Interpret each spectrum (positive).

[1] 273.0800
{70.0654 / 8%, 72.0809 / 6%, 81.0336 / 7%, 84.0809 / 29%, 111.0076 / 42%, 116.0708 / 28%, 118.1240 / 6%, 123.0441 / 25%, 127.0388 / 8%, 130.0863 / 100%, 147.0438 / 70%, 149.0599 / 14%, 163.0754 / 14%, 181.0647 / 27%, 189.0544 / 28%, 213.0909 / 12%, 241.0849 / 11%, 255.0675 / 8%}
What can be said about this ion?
Small ions: 127.0388 C6H7O3+, 123.0441 C7H7O2+, 111.0076 C5H3O3+, 81.0336 C5H5O+, 72.0809 C4H10N+, 70.0654 C4H8N+. Formula: undetermined. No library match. tR 0.7 min.

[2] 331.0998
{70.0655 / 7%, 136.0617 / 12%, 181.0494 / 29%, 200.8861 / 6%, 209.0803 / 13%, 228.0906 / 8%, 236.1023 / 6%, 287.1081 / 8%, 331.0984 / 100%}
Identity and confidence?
Small ions: 136.0617 C5H6N5+, 70.0655 C4H8N+. Possible markers: 136.0617 (protonated adenine), 70.0655 (proline immonium). Formula: undetermined. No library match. tR 0.9 min.

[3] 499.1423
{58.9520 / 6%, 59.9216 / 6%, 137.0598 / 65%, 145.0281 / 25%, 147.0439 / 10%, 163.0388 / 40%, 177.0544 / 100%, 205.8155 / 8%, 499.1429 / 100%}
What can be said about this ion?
Ranked ion formulas (unconfirmed): C20H28NaO13+, score 0.64; C26H27O8S+, score 0.20; C15H32O16P+, score 0.13. If right, neutral C20H28O13, [M+Na]+. Under C20H28NaO13+: fragment formulas: 177.0544 C10H9O3+, 163.0388 C9H7O3+, 147.0439 C9H7O2+, 145.0281 C9H5O2+, 137.0598 C8H9O2+. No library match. tR 0.9 min.

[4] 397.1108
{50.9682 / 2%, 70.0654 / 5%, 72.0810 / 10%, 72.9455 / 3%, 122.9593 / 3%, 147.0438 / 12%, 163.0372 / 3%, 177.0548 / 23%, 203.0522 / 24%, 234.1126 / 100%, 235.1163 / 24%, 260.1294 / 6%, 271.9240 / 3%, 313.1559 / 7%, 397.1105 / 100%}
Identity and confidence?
Small ions: 72.0810 C4H10N+. Formula: undetermined. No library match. tR 0.7 min.

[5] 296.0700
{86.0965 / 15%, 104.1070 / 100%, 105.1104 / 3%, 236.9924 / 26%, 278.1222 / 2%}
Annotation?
Small ions: 86.0965 C5H12N+. Ranked ion formulas (unconfirmed): C12H14N3O4S+, score 0.86. If right, neutral C12H13N3O4S, [M+H]+. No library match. tR 0.3 min.

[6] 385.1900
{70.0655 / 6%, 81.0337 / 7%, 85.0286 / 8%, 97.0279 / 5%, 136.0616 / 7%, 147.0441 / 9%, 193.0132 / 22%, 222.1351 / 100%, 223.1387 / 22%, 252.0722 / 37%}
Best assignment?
Small ions: 136.0616 C5H6N5+, 85.0286 C4H5O2+, 81.0337 C5H5O+, 70.0655 C4H8N+. Formula: undetermined. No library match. tR 0.7 min.

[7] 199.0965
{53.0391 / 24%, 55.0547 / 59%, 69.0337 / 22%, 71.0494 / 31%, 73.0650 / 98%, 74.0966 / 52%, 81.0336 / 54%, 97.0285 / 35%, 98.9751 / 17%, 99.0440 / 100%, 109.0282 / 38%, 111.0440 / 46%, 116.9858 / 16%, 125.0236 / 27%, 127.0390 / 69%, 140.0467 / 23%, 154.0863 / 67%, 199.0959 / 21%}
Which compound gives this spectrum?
Mass differences fit C6H10O4 to 53.0391. Small ions: 154.0863 C8H12NO2+, 127.0390 C6H7O3+, 125.0236 C6H5O3+, 111.0440 C6H7O2+, 109.0282 C6H5O2+, 99.0440 C5H7O2+, 97.0285 C5H5O2+, 81.0336 C5H5O+, 73.0650 C4H9O+, 71.0494 C4H7O+, 69.0337 C4H5O+, 55.0547 C4H7+, 53.0391 C4H5+. Formula: undetermined. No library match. tR 0.6 min.

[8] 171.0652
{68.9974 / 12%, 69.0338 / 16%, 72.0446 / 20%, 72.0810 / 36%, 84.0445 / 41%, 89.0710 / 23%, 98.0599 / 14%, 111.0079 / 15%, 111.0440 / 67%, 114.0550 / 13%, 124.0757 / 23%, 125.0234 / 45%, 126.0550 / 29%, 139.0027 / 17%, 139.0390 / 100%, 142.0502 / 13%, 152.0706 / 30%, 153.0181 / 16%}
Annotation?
Mass differences fit CH4O to 139.0390, C2H6O to 125.0234, C2H4O2 to 111.0440. Small ions: 142.0502 C6H8NO3+, 139.0390 C7H7O3+, 126.0550 C6H8NO2+, 125.0234 C6H5O3+, 114.0550 C5H8NO2+, 111.0440 C6H7O2+, 111.0079 C5H3O3+, 98.0599 C5H8NO+, 89.0710 C3H9N2O+, 69.0338 C4H5O+. Formula: undetermined. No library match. tR 0.5 min.

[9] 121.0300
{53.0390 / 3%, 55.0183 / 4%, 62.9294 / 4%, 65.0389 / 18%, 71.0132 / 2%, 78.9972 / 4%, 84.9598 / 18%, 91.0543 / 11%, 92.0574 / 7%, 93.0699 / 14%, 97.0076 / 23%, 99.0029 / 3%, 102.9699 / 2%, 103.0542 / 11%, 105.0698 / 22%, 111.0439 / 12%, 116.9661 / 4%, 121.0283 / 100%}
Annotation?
Ion formula probably C7H5O2+. tR 0.7 min.

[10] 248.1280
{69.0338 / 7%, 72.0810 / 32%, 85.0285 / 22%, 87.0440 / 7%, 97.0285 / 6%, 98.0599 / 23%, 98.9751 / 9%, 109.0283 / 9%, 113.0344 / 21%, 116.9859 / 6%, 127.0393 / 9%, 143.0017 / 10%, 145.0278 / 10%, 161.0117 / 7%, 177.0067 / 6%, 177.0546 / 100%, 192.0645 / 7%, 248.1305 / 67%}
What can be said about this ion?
Ranked ion formulas (unconfirmed): C14H18NO3+, score 0.63. If right, neutral C14H17NO3, [M+H]+. Under C14H18NO3+: main product ions: 192.0645 C10H10NO3+, 177.0546 C10H9O3+, 145.0278 C9H5O2+, 127.0393 C6H7O3+, 109.0283 C6H5O2+, 98.0599 C5H8NO+, 97.0285 C5H5O2+, 87.0440 C4H7O2+, 85.0285 C4H5O2+, 72.0810 C4H10N+, 69.0338 C4H5O+. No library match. tR 1.0 min.

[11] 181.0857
{53.0391 / 6% = C4H5+ loss of C6H8O3, 55.0548 / 6% = C4H7+ loss of C6H6O3, 81.0336 / 100% = C5H5O+ loss of C5H8O2, 85.0286 / 8% = C4H5O2+ loss of C6H8O, 91.0542 / 9% = C7H7+ loss of C3H6O3, 93.0699 / 7% = C7H9+ loss of C3H4O3, 109.0284 / 16% = C6H5O2+ loss of C4H8O, 111.0443 / 7% = C6H7O2+ loss of C4H6O, 119.0492 / 13% = C8H7O+ loss of C2H6O2, 121.0649 / 11% = C8H9O+ loss of C2H4O2, 136.0393 / 39%, 136.0755 / 11%, 137.0597 / 46% = C8H9O2+ loss of C2H4O, 149.0598 / 9% = C9H9O2+ loss of CH4O, 151.0753 / 10% = C9H11O2+ loss of CH2O, 163.0390 / 7%, 164.0341 / 53%, 181.0844 / 16% = precursor}
Annotation?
C10H13O3+; most likely C10H12O3 as [M+H]+. No structure assigned. tR 0.6 min.
Ranked candidates for C10H12O3 [M+H]+: Coniferyl alcohol, COc1cc(C=CCO)ccc1O: 0.18; not listed: 0.82

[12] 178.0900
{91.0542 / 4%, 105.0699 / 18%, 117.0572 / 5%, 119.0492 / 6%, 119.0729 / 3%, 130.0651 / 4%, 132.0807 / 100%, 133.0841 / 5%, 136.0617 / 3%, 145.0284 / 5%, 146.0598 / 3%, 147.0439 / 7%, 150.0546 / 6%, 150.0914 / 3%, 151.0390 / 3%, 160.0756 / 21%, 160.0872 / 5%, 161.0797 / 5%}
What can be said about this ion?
Formula: undetermined. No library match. tR 0.5 min.

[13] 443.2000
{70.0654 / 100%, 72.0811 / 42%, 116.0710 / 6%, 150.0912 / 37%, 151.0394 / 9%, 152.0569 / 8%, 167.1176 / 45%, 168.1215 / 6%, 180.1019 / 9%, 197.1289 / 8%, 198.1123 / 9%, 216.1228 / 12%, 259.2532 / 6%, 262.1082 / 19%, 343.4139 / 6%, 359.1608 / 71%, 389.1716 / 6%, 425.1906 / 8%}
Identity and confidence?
Small ions: 167.1176 C9H15N2O+, 150.0912 C9H12NO+, 116.0710 C5H10NO2+, 72.0811 C4H10N+, 70.0654 C4H8N+. Possible markers: 70.0654 (proline immonium). Formula: undetermined. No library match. tR 0.6 min.

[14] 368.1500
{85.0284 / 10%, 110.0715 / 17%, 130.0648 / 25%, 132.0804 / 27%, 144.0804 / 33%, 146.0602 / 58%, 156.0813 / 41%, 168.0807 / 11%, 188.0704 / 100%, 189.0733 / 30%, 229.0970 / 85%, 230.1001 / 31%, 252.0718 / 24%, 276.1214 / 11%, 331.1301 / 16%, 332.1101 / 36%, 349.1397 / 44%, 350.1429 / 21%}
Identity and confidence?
Small ions: 156.0813 C11H10N+, 144.0804 C10H10N+, 132.0804 C9H10N+, 130.0648 C9H8N+, 110.0715 C5H8N3+, 85.0284 C4H5O2+. Possible markers: 130.0648 (indole methylene), 110.0715 (histidine immonium). Formula: undetermined. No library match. tR 0.8 min.

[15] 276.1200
{59.0674 / 3%, 60.0811 / 5% = C3H10N+, 89.8626 / 3%, 114.0550 / 6% = C5H8NO2+ loss of C8H11NaO2, 120.0813 / 4%, 141.0910 / 8% = C8H13O2+ loss of C5H6NNaO2, 144.0807 / 16% = C10H10N+ loss of C3H9NaO4, 170.1176 / 48% = C9H16NO2+ loss of C4H3NaO2, 171.1205 / 6%, 175.0387 / 4% = C10H7O3+ loss of C3H12NNaO, 216.1229 / 100% = C10H18NO4+ loss of C3HNa, 217.1259 / 30%, 245.0921 / 5%, 276.1238 / 20% = precursor}
Best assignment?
C13H19NNaO4+; most likely C13H19NO4 as [M+Na]+. No structure assigned. This ion alone may not settle the call. tR 1.1 min.

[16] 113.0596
{57.0340 / 4% = C3H5O+ loss of C3H4O, 57.0703 / 9% = C4H9+ loss of C2O2, 65.0390 / 3%, 67.0181 / 4% = C4H3O+ loss of C2H6O, 67.0546 / 64% = C5H7+ loss of CH2O2, 68.0498 / 3%, 69.0338 / 3%, 71.0494 / 19% = C4H7O+ loss of C2H2O, 71.9295 / 2%, 71.9405 / 3%, 71.9520 / 2%, 72.9374 / 88%, 85.0649 / 20% = C5H9O+ loss of CO, 90.9477 / 37%, 95.0128 / 24%, 95.0491 / 53% = C6H7O+ loss of H2O, 108.9583 / 6%, 113.0597 / 100% = precursor}
Identity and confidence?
C6H9O2+; most likely C6H8O2 as [M+H]+. No structure assigned. tR 0.8 min.

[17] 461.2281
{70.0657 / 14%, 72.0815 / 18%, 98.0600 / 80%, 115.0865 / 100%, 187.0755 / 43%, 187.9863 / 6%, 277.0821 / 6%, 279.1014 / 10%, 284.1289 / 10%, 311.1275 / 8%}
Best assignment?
Small ions: 115.0865 C5H11N2O+, 98.0600 C5H8NO+, 70.0657 C4H8N+. Formula: undetermined. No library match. tR 0.9 min.

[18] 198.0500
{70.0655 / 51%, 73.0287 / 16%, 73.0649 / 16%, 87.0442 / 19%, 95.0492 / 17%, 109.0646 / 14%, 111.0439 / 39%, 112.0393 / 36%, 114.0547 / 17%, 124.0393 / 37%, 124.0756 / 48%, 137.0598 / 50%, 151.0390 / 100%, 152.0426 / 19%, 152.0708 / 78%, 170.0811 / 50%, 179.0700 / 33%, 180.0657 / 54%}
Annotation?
Small ions: 124.0393 C6H6NO2+, 114.0547 C5H8NO2+, 112.0393 C5H6NO2+, 87.0442 C4H7O2+, 73.0287 C3H5O2+. Formula: undetermined. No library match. tR 0.7 min.

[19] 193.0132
{58.0656 / 6%, 65.0389 / 16%, 81.0337 / 7%, 105.0698 / 12%, 109.0284 / 19% = C6H5O2+ loss of C3O3, 111.0440 / 12%, 121.0284 / 77% = C7H5O2+ loss of C2O3, 133.0648 / 14%, 135.0441 / 20%, 136.0756 / 12%, 146.0964 / 14%, 148.0756 / 11%, 161.0596 / 17%, 162.0675 / 10%, 165.0183 / 100% = C8H5O4+ loss of CO, 165.0546 / 5%, 175.0865 / 18%, 193.0132 / 72% = precursor}
Identity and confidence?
C9H5O5+; most likely C9H4O5 as [M+H]+. No structure assigned. tR 0.6 min.
Ranked candidates for C9H4O5 [M+H]+: Trimellitic anhydride, O=C(O)c1ccc2c(c1)C(=O)OC2=O: 0.10; 3H-furo[3,4-f][1,2]benzodioxole-5,7-dione, O=C1OC(=O)c2cc3c(cc21)COO3: 0.08; 4-hydroxycyclohepta[c]furan-1,3,5-trione, O=C1OC(=O)c2c1cccc(=O)c2O: 0.04; 2-hydroxy-5,6-dioxo-1-benzofuran-3-carbaldehyde, O=Cc1c(O)oc2c1=CC(=O)C(=O)C=2: 0.03; not listed: 0.75

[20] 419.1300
{106.0554 / 6%, 138.0179 / 7% = C6H4NO3+, 150.0185 / 12% = C7H4NO3+, 183.1133 / 6% = C9H15N2O2+, 192.0656 / 29% = C10H10NO3+, 196.2322 / 6%, 210.0762 / 6% = C10H12NO4+, 228.0870 / 21% = C10H14NO5+ loss of C6H9NO6, 245.1134 / 26% = C10H17N2O5+ loss of C6H6O6, 284.1643 / 6%, 293.1109 / 6%, 301.1501 / 6%, 319.0922 / 100% = C15H15N2O6+ loss of CH8O5, 337.1024 / 10% = C15H17N2O7+ loss of CH6O4, 355.1151 / 81%, 373.1233 / 9% = C15H21N2O9+ loss of CH2O2, 378.7474 / 7%, 419.1305 / 11% = precursor}
What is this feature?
C16H23N2O11+; most likely C16H22N2O11 as [M+H]+. No structure assigned. tR 0.6 min.

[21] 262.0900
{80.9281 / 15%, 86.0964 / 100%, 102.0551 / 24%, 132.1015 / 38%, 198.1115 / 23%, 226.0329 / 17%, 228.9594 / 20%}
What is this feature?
Small ions: 132.1015 C6H14NO2+, 102.0551 C4H8NO2+. Ranked ion formulas (unconfirmed): C14H16NO2S+, score 0.23. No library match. tR 0.9 min.

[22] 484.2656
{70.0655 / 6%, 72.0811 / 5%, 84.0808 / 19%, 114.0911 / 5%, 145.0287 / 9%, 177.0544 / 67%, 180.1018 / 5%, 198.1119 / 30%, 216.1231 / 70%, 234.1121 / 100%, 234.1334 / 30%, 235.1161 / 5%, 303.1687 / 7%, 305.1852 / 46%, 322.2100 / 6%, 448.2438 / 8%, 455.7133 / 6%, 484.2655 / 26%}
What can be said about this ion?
Small ions: 114.0911 C6H12NO+, 84.0808 C5H10N+, 72.0811 C4H10N+, 70.0655 C4H8N+. Possible markers: 84.0808 (lysine or pipecolate immonium). Ranked ion formulas (unconfirmed): C23H38N3O8+, score 0.08. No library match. tR 0.6 min.

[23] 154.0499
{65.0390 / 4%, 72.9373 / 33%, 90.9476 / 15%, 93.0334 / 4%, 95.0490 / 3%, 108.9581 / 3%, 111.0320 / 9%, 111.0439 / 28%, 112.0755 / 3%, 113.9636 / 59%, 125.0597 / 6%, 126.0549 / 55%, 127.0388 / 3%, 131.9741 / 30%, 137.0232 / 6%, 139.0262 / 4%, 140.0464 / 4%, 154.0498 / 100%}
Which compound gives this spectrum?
Ion formula probably C7H8NO3+. The call may need more than this one scan. tR 0.8 min.

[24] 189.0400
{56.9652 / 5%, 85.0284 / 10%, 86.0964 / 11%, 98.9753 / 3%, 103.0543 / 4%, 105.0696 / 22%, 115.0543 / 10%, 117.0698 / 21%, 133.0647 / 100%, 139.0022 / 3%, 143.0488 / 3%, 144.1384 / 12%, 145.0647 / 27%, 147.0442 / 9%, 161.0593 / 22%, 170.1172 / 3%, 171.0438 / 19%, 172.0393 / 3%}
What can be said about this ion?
Small ions: 85.0284 C4H5O2+. Formula: undetermined. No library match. tR 0.7 min.

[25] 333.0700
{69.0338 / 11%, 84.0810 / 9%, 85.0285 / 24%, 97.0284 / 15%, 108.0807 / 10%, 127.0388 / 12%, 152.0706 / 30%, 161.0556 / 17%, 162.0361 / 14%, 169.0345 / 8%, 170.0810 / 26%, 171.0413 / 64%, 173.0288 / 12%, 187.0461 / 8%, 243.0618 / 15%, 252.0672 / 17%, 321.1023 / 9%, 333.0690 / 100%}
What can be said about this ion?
Small ions: 170.0810 C8H12NO3+, 152.0706 C8H10NO2+, 127.0388 C6H7O3+, 108.0807 C7H10N+, 97.0284 C5H5O2+, 85.0285 C4H5O2+, 84.0810 C5H10N+, 69.0338 C4H5O+. Formula: undetermined. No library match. tR 0.3 min.

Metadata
Source given for the study: C57BL/6N
Acquired on: Q Exactive
Preparation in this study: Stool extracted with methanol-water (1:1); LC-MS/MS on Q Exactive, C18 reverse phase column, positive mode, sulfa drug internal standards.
Latitude and longitude as deposited: 42.06 N, 87.67 W
Method: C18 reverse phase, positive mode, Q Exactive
Extract: methanol-water (1:1)
Time: post stress
Material: rodent bedding
Title: ONR Primary - Stool
Accession: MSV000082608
